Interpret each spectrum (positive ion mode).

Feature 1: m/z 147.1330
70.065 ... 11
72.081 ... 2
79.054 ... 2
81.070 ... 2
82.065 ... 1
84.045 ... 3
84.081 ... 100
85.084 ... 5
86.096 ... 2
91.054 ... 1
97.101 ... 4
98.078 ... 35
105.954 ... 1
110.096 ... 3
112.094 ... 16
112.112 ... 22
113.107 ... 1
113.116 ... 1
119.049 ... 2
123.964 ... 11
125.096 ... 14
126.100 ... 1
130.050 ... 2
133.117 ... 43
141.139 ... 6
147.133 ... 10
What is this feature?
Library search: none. Formula: undetermined. Retention 434 s.

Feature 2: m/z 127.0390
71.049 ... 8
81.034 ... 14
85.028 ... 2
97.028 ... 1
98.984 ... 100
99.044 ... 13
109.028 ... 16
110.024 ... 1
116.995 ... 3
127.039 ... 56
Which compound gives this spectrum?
Composition C6H7O3+; not identified further. Some main peaks are unassigned, so the spectrum may be mixed. Retention 438 s.

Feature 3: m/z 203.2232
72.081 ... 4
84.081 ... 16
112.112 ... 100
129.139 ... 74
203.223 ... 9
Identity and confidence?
Best structure, with high confidence: Spermine, NCCCNCCCCNCCCN (C10H26N4, [M+H]+). Some main peaks are unassigned, so the spectrum may be mixed. Retention 435 s.

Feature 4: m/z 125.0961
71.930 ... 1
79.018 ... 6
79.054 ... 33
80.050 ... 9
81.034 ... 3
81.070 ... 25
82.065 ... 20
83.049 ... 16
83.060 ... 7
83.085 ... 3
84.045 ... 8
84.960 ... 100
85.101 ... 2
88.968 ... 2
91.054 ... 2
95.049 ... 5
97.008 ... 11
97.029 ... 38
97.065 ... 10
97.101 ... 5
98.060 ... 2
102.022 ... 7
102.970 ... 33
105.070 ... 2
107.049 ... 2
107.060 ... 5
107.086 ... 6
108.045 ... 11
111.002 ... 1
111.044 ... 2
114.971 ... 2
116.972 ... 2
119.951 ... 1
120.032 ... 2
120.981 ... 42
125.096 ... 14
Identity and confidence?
C8H13O+; most likely C8H12O as [M+H]+. No structure assigned. Some main peaks are unassigned, so the spectrum may be mixed. Retention 437 s.

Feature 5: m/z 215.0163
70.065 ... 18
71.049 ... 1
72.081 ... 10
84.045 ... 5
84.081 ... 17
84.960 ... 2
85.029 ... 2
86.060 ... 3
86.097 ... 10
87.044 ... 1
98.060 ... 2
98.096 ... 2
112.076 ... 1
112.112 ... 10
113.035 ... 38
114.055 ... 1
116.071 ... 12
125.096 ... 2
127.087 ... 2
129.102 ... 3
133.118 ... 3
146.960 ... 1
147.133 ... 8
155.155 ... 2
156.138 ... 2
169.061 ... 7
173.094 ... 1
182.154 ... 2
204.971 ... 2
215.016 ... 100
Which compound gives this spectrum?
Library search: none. Formula: undetermined. Retention 440 s.

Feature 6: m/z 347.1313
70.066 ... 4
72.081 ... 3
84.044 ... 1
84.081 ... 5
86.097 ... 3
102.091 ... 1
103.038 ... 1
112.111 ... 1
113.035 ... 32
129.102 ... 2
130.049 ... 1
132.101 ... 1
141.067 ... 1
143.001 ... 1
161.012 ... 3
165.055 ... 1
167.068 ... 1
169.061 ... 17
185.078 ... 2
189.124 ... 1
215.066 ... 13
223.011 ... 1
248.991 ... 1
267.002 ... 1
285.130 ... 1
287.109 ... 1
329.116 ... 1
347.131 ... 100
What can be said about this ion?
Tentative composition C14H20N4NaO5+. Another ion of the same compound would help confirm this. Estimated probability 0.52. Retention 438 s.
Peak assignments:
- 347.131: C14H20N4NaO5+ (precursor)
- 215.066: C8H11N2O5+
- 185.078: C7H14NaO4+
- 169.061: C7H9N2O3+
- 129.102: C6H13N2O+
- 113.035: C4H5N2O2+
- 112.111: C7H14N+
- 86.097: C5H12N+
- 84.081: C5H10N+
- 72.081: C4H10N+
- 70.066: C4H8N+

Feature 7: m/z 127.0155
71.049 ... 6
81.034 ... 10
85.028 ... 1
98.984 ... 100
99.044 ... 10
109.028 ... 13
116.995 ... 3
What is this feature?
Likely Ethyl dihydrogen phosphate, CCOP(=O)(O)O (C2H7O4P, [M+H]+). Class: Organic phosphoric acids and derivatives. Estimated probability 0.79. Retention 437 s.
Peak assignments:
- 98.984: H4O4P+ (loss of C2H4)
Structure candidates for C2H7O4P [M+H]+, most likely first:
- Ethyl dihydrogen phosphate, CCOP(=O)(O)O, p=79%
- something else, p=21%

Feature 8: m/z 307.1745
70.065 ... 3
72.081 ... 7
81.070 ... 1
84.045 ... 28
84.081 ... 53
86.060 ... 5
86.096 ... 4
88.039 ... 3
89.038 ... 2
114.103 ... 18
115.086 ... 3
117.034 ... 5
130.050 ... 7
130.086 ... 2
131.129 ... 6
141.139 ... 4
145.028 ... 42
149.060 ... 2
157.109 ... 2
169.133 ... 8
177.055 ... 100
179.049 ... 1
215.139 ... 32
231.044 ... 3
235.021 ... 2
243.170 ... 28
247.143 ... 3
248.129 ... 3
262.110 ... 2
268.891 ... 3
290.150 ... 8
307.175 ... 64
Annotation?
Likely Feruloyl agmatine, COc1cc(C=CC(=O)NCCCCNC(=N)N)ccc1O (C15H22N4O3, [M+H]+). Class: Cinnamic acids and derivatives. Estimated probability 0.74. Retention 438 s.
Peak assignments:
- 307.175: C15H23N4O3+ (precursor)
- 290.150: C15H20N3O3+ (loss of NH3)
- 215.139: C10H19N2O3+ (loss of C5H4N2)
- 177.055: C10H9O3+ feruloyl acylium
- 169.133: C9H17N2O+
- 145.028: C9H5O2+
- 141.139: C8H17N2+
- 131.129: C5H15N4+ (piece *NCCCCNC(=N)N)
- 130.050: C5H8NO3+
- 117.034: C8H5O+
- 114.103: C5H12N3+ (piece *CCCCNC(=N)N)
- 86.096: C5H12N+
- 86.060: C4H8NO+
- 84.081: C5H10N+
- 84.045: C4H6NO+
- 72.081: C4H10N+
Structure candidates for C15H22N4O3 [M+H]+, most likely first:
- Feruloyl agmatine, COc1cc(C=CC(=O)NCCCCNC(=N)N)ccc1O, p=74%
- something else, p=26%

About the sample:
Organism: Solanum lycopersicum
Mass spectrometer: Q Exactive
Sample: extract: methanol-water (1:1); material: Seedling; method: Scherzo column, positive ESI, Q Exactive; time: 24h
Study: Tomato Endophyte Positive Mode
Accession: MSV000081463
